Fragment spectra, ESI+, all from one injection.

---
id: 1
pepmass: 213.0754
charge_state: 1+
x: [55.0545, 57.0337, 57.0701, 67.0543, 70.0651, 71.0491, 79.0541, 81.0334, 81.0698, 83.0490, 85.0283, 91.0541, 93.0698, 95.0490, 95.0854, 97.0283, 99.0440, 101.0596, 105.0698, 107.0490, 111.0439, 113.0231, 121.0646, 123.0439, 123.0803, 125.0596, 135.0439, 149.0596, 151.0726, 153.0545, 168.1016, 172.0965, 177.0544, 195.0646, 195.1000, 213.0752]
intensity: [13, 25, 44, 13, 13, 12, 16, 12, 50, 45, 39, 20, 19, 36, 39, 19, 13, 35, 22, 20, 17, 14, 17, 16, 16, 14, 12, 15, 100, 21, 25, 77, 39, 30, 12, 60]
Mass differences fit H2O to 195.0646, 2 H2O to 177.0544, C2H4O2 to 153.0545, CH2O2 + H2O to 149.0596. Fragments with one fitting formula: 153.0545 C8H9O3+, 125.0596 C7H9O2+, 123.0803 C8H11O+, 123.0439 C7H7O2+, 121.0646 C8H9O+, 113.0231 C5H5O3+, 111.0439 C6H7O2+, 107.0490 C7H7O+, 105.0698 C8H9+, 101.0596 C5H9O2+, 99.0440 C5H7O2+, 97.0283 C5H5O2+, 95.0854 C7H11+, 95.0490 C6H7O+, 93.0698 C7H9+, 91.0541 C7H7+, 85.0283 C4H5O2+, 83.0490 C5H7O+, 81.0698 C6H9+, 81.0334 C5H5O+, 79.0541 C6H7+, 71.0491 C4H7O+, 70.0651 C4H8N+, 67.0543 C5H7+, 57.0701 C4H9+, 57.0337 C3H5O+, 55.0545 C4H7+. Often a marker: 91.0541 (benzyl or tropylium); isomers are possible. Formula: undetermined. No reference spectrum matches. tR 99 s.

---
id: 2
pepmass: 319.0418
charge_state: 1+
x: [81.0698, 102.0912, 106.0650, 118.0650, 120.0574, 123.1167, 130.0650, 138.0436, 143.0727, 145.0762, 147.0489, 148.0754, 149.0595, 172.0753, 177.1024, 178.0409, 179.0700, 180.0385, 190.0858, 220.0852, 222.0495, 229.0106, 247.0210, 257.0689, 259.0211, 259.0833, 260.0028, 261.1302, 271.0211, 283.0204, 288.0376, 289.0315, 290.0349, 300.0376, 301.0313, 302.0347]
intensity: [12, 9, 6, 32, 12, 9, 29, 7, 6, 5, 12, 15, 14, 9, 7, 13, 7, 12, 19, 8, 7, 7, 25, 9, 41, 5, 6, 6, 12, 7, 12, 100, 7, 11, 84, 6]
Reads as metal adduct ion. tR 99 s.

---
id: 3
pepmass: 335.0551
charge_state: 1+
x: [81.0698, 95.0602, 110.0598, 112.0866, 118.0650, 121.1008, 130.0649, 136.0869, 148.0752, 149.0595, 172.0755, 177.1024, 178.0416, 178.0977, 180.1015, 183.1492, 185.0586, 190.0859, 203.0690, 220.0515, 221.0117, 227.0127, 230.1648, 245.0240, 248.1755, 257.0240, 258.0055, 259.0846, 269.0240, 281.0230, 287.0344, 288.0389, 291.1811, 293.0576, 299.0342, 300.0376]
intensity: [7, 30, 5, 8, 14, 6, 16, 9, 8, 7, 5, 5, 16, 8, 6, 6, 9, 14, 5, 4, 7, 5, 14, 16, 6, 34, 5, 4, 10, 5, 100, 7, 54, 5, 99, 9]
[M+H]+ of C13H16Cl2N2O4; a weak lead is CC(=O)Nc1ccc(C(O)C(CO)NC(=O)C(Cl)Cl)cc1 or something close to it. tR 100 s.
Annotated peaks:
m/z 299.0342 C13H13Cl2N2O2+ loss of 2 H2O
m/z 287.0344 C12H13Cl2N2O2+ loss of CH4O2
m/z 281.0230 C13H11Cl2N2O+ loss of 3 H2O
m/z 269.0240 C12H11Cl2N2O+ loss of CH6O3
m/z 259.0846 C11H16ClN2O3+ loss of C2HClO
m/z 257.0240 C11H11Cl2N2O+ loss of C2H6O3
m/z 245.0240 C10H11Cl2N2O+ loss of C3H6O3
m/z 227.0127 C10H9Cl2N2+ loss of C3H8O4
m/z 221.0117 C10H6ClN2O2+ loss of C3H11ClO2
m/z 220.0515 C12H11ClNO+ loss of CH6ClNO3
m/z 190.0859 C11H12NO2+ loss of C2H5Cl2NO2
m/z 185.0586 C12H9O2+ loss of CH8Cl2N2O2
m/z 180.1015 C10H14NO2+ loss of C3H3Cl2NO2
m/z 178.0416 C10H9ClN+ loss of C3H8ClNO4
m/z 177.1024 C10H13N2O+ loss of C3H4Cl2O3
m/z 172.0755 C11H10NO+ loss of C2H7Cl2NO3
m/z 149.0595 C9H9O2+ loss of C4H8Cl2N2O2
m/z 148.0752 C9H10NO+ loss of C4H7Cl2NO3
m/z 130.0649 C9H8N+
m/z 121.1008 C9H13+
m/z 118.0650 C8H8N+
m/z 110.0598 C6H8NO+
m/z 95.0602 C5H7N2+
m/z 81.0698 C6H9+
Candidates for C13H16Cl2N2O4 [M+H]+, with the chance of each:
34% CC(=O)Nc1ccc(C(O)C(CO)NC(=O)C(Cl)Cl)cc1
66% other

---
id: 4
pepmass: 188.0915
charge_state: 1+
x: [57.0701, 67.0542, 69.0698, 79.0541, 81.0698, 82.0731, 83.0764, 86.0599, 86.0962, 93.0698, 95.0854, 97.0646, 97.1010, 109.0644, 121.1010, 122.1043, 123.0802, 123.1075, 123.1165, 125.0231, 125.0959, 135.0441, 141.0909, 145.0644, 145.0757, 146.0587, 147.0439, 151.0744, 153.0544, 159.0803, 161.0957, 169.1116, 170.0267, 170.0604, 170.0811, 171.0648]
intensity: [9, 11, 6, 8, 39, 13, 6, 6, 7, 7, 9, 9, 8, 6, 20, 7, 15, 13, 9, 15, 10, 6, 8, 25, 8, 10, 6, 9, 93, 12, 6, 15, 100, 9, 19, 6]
Composition C8H14NO4+; not identified further. This scan alone may not settle the call. tR 101 s.

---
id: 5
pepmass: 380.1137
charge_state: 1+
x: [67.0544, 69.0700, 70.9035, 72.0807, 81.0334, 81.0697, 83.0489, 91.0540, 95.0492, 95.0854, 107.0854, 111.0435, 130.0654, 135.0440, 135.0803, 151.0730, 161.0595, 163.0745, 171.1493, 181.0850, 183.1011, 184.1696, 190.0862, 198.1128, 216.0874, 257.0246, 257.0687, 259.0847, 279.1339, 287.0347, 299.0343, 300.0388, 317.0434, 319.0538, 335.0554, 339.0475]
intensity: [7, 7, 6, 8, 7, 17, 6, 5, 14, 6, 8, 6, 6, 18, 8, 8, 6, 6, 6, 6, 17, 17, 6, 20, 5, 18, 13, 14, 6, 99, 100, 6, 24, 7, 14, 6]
Mass differences fit C2H7N to 335.0554. Fragments with one fitting formula: 171.1493 C9H19N2O+, 135.0803 C9H11O+, 130.0654 C9H8N+, 111.0435 C6H7O2+, 107.0854 C8H11+, 95.0854 C7H11+, 95.0492 C6H7O+, 91.0540 C7H7+, 83.0489 C5H7O+, 81.0697 C6H9+, 81.0334 C5H5O+, 72.0807 C4H10N+, 69.0700 C5H9+, 67.0544 C5H7+. Formula: undetermined. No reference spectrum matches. tR 101 s.

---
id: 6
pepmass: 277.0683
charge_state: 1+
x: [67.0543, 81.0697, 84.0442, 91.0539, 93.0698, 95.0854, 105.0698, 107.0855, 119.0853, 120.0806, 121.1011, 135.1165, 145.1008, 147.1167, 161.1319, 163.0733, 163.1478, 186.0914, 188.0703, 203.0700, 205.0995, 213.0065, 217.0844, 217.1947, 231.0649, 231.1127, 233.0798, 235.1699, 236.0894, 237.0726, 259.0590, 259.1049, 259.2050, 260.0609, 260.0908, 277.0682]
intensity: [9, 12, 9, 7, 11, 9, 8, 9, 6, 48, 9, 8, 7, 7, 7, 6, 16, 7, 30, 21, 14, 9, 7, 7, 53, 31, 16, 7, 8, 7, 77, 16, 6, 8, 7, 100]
Mass differences fit H2O to 259.0590, CO2 to 233.0798. Fragments with one fitting formula: 121.1011 C9H13+, 119.0853 C9H11+, 107.0855 C8H11+, 105.0698 C8H9+, 95.0854 C7H11+, 93.0698 C7H9+, 91.0539 C7H7+, 84.0442 C4H6NO+, 81.0697 C6H9+, 67.0543 C5H7+. Formula: undetermined. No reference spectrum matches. tR 101 s.

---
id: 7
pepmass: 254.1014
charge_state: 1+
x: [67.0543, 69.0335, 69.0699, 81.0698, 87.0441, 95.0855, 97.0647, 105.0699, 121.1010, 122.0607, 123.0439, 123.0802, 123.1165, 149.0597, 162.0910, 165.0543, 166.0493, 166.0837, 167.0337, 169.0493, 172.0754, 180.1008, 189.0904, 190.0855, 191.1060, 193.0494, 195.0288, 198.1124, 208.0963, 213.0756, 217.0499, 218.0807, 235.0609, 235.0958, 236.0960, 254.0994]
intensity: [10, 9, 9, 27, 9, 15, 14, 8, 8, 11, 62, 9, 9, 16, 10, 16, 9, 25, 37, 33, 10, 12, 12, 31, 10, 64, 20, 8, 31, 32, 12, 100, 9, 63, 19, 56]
Mass differences fit 2 H2O to 218.0807, CH2O2 to 208.0963, C3H9N to 195.0288, CH2O2 + H2O to 190.0855. Fragments with one fitting formula: 169.0493 C8H9O4+, 123.1165 C9H15+, 123.0802 C8H11O+, 123.0439 C7H7O2+, 121.1010 C9H13+, 105.0699 C8H9+, 97.0647 C6H9O+, 95.0855 C7H11+, 87.0441 C4H7O2+, 81.0698 C6H9+, 69.0699 C5H9+, 69.0335 C4H5O+, 67.0543 C5H7+. Formula: undetermined. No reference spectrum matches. tR 101 s.

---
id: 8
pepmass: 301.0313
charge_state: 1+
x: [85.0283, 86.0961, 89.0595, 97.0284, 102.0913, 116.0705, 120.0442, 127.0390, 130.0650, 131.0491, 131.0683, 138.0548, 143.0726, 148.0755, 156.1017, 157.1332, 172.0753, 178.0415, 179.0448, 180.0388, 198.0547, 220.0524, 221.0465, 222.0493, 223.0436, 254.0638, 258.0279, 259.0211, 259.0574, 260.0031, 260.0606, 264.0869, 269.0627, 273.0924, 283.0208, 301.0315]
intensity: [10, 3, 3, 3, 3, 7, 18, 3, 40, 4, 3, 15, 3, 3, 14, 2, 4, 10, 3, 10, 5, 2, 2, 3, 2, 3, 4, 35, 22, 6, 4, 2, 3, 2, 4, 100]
Ion C13H10NaO7+, likely [M+Na]+ of C13H10O7; structure open. tR 102 s.

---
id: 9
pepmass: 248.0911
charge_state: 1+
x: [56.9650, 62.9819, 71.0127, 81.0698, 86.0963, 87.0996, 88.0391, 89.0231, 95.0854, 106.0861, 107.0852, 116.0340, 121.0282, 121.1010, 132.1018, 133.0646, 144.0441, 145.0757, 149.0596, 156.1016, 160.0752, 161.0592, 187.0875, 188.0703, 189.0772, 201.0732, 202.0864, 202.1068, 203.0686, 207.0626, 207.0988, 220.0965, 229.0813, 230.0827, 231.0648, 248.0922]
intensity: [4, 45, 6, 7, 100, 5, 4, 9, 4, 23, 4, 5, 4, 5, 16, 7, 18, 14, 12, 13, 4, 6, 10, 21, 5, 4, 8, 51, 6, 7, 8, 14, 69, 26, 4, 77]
Composition C13H14NO4+; not identified further. This scan alone may not settle the call. tR 103 s.

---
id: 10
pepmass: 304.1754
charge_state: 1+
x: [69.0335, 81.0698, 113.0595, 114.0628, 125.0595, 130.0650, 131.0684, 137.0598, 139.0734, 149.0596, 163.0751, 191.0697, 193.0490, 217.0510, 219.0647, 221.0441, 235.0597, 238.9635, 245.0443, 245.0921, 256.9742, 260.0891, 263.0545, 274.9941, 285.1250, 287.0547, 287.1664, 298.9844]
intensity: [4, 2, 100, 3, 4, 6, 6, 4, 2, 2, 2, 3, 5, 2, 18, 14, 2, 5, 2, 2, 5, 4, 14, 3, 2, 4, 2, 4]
[M+NH4]+ of C14H22O6; a weak lead is C=C(C)C(=O)OCCOCCOCCOC(=O)C(=C)C or something close to it. Likely class: Carboxylic acids and derivatives. tR 103 s.
Annotated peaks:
m/z 137.0598 C8H9O2+ loss of C6H17NO4
m/z 113.0595 C6H9O2+ loss of C8H17NO4
m/z 69.0335 C4H5O+
Candidates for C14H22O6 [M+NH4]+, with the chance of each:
49% C=C(C)C(=O)OCCOCCOCCOC(=O)C(=C)C
51% other

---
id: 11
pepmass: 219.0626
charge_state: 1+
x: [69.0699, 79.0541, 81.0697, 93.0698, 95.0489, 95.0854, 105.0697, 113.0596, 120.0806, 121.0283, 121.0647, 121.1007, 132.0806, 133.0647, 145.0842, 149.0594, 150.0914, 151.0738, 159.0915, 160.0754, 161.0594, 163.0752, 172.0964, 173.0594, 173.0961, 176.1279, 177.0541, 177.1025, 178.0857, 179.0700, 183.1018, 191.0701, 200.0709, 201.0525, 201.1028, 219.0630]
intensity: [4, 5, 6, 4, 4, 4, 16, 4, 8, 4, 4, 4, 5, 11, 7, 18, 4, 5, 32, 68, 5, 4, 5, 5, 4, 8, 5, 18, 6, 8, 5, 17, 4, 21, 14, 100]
Mass differences fit H2O to 201.0525. Fragments with one fitting formula: 121.0647 C8H9O+, 113.0596 C6H9O2+, 105.0697 C8H9+, 95.0854 C7H11+, 95.0489 C6H7O+, 93.0698 C7H9+, 81.0697 C6H9+, 79.0541 C6H7+, 69.0699 C5H9+. Formula: undetermined. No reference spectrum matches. tR 104 s.

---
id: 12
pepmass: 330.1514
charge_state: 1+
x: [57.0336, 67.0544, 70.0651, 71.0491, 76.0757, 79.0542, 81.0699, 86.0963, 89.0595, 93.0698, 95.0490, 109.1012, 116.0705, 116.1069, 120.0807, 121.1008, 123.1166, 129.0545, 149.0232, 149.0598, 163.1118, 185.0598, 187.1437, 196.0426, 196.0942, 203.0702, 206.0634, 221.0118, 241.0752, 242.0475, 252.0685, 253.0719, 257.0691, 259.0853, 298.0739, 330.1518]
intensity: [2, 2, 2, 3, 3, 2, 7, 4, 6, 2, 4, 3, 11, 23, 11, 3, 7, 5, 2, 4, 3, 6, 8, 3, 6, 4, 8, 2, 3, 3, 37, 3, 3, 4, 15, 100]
Fragments with one fitting formula: 163.1118 C11H15O+, 129.0545 C6H9O3+, 123.1166 C9H15+, 121.1008 C9H13+, 120.0807 C8H10N+, 116.1069 C6H14NO+, 116.0705 C5H10NO2+, 109.1012 C8H13+, 95.0490 C6H7O+, 93.0698 C7H9+, 89.0595 C4H9O2+, 86.0963 C5H12N+, 81.0699 C6H9+, 79.0542 C6H7+, 76.0757 C3H10NO+, 71.0491 C4H7O+, 70.0651 C4H8N+, 67.0544 C5H7+, 57.0336 C3H5O+. Often a marker: 120.0807 (phenylalanine immonium), 89.0595 (polyethylene glycol unit); isomers are possible. Formula: undetermined. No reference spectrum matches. tR 104 s.

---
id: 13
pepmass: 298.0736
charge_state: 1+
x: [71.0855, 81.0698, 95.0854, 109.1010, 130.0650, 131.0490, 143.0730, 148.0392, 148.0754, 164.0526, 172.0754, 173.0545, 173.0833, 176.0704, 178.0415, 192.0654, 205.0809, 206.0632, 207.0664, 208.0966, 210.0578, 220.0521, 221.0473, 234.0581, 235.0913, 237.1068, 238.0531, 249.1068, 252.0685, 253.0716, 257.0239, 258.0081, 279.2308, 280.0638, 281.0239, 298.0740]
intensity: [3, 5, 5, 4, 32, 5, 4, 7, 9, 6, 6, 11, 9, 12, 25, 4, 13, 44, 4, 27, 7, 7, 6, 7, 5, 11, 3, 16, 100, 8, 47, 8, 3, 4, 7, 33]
Ion C13H16NO5S+, likely [M+H]+ of C13H15NO5S; structure open. tR 104 s.
Annotated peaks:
m/z 298.0740 C13H16NO5S+ (precursor)
m/z 280.0638 C13H14NO4S+ loss of H2O
m/z 252.0685 C12H14NO3S+ loss of CH2O2
m/z 234.0581 C12H12NO2S+ loss of CH2O2 + H2O
m/z 221.0473 C8H13O5S+ loss of C5H3N
m/z 210.0578 C10H12NO2S+ loss of C3H4O3
m/z 208.0966 C11H14NO3+ loss of C2H2O2S
m/z 206.0632 C11H12NOS+ loss of C2H4O4
m/z 192.0654 C10H10NO3+ loss of C3H6O2S
m/z 176.0704 C10H10NO2+ loss of C3H6O3S
m/z 172.0754 C11H10NO+ loss of C2H6O4S
m/z 164.0526 C9H10NS+ loss of C4H6O5
m/z 148.0754 C9H10NO+ loss of C4H6O4S
m/z 148.0392 C8H6NO2+ loss of C5H10O3S
m/z 131.0490 C9H7O+ loss of C4H9NO4S
m/z 130.0650 C9H8N+ loss of C4H8O5S
m/z 95.0854 C7H11+
m/z 81.0698 C6H9+

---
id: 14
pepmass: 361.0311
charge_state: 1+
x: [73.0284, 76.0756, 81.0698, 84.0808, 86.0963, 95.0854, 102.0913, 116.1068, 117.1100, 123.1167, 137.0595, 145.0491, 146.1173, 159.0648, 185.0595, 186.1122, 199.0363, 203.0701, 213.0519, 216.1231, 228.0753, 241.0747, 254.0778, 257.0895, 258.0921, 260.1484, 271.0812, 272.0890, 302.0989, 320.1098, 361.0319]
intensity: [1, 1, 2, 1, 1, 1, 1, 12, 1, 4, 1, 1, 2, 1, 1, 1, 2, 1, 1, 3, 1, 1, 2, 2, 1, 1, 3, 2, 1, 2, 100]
Fragments with one fitting formula: 146.1173 C7H16NO2+, 123.1167 C9H15+, 116.1068 C6H14NO+, 102.0913 C5H12NO+, 95.0854 C7H11+, 86.0963 C5H12N+, 84.0808 C5H10N+, 81.0698 C6H9+, 76.0756 C3H10NO+, 73.0284 C3H5O2+. Formula: undetermined. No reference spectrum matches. tR 106 s.

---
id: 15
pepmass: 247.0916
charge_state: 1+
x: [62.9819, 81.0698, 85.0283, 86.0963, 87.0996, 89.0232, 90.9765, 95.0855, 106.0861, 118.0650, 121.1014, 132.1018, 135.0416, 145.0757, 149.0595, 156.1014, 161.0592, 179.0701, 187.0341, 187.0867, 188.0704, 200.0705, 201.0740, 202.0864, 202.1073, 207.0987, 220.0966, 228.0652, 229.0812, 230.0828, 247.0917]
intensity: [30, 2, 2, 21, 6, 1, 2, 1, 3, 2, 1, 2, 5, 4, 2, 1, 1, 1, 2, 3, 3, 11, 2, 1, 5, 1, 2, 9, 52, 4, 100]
Mass differences fit H2O to 229.0812. Fragments with one fitting formula: 145.0757 C9H9N2+, 106.0861 C4H12NO2+, 86.0963 C5H12N+. Often a marker: 86.0963 (leucine or isoleucine immonium); isomers are possible. Formula: undetermined. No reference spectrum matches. tR 106 s.

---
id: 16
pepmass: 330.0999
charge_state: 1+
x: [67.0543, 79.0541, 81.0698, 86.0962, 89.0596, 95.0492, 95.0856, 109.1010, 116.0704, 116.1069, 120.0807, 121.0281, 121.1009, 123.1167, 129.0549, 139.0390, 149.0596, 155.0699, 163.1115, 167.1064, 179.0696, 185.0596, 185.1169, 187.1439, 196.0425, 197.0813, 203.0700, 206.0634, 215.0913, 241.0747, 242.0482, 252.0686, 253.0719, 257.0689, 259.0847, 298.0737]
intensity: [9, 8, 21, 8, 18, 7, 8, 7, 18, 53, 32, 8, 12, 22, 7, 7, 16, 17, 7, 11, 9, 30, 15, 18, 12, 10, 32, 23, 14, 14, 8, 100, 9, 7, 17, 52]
Ion C14H20NO6S+, likely [M+H]+ of C14H19NO6S; structure open. tR 109 s.
Annotated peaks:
m/z 298.0737 C13H16NO5S+ loss of CH4O
m/z 252.0686 C12H14NO3S+ loss of C2H6O3
m/z 242.0482 C10H12NO4S+ loss of C4H8O2
m/z 241.0747 C8H17O6S+ loss of C6H3N
m/z 215.0913 C10H15O5+ loss of C4H5NOS
m/z 206.0634 C11H12NOS+ loss of C3H8O5
m/z 203.0700 C12H11O3+ loss of C2H9NO3S
m/z 197.0813 C10H13O4+ loss of C4H7NO2S
m/z 196.0425 C9H10NO2S+ loss of C5H10O4
m/z 185.1169 C10H17O3+ loss of C4H3NO3S
m/z 185.0596 C12H9O2+ loss of C2H11NO4S
m/z 179.0696 C10H11O3+ loss of C4H9NO3S
m/z 167.1064 C10H15O2+ loss of C4H5NO4S
m/z 163.1115 C11H15O+ loss of C3H5NO5S
m/z 155.0699 C8H11O3+ loss of C6H9NO3S
m/z 149.0596 C9H9O2+ loss of C5H11NO4S
m/z 139.0390 C7H7O3+ loss of C7H13NO3S
m/z 129.0549 C6H9O3+
m/z 123.1167 C9H15+
m/z 121.1009 C9H13+
m/z 121.0281 C7H5O2+
m/z 120.0807 C8H10N+
m/z 116.1069 C6H14NO+
m/z 116.0704 C5H10NO2+
m/z 109.1010 C8H13+
m/z 95.0856 C7H11+
m/z 95.0492 C6H7O+
m/z 89.0596 C4H9O2+
m/z 86.0962 C5H12N+
m/z 81.0698 C6H9+
m/z 79.0541 C6H7+
m/z 67.0543 C5H7+
Candidates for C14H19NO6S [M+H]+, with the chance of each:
19% CC1(C)C2CCC1(CS(=O)(=O)ON1C(=O)CCC1=O)C(=O)C2
81% other

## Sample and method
Mass spectrometer: Q Exactive
Preparation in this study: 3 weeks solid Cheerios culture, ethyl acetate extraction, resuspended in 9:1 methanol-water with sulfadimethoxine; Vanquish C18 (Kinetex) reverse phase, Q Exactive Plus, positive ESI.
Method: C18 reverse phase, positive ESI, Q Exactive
Run type: pooled QC
Project: Chemical and Genetic Fungal Diversity
